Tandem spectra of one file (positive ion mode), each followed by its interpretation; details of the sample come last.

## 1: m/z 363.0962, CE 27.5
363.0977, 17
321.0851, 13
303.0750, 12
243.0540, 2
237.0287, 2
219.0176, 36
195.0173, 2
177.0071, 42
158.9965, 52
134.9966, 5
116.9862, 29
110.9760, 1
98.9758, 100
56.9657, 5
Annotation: Probably not a sample metabolite as such: calcium adduct ion, CaC13H23O9+. Estimated probability 0.58.

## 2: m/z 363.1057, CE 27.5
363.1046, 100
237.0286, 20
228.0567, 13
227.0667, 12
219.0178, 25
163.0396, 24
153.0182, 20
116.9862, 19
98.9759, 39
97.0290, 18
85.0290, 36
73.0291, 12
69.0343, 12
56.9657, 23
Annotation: Small ions: 97.0290 C5H5O2+, 85.0290 C4H5O2+.

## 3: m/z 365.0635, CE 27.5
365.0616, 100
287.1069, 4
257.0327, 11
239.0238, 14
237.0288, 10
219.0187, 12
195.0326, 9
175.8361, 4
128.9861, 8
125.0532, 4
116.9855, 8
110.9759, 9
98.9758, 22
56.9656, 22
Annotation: Probably not a sample metabolite as such: calcium adduct ion, CaC11H19NO10+. Estimated probability 0.67.

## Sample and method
Study organism: Bergenia purpurascens
Mass spectrometer: Q Exactive
Project: Reference metabolome of Bergenia purpurascens, several tissues, redundant spectra removed
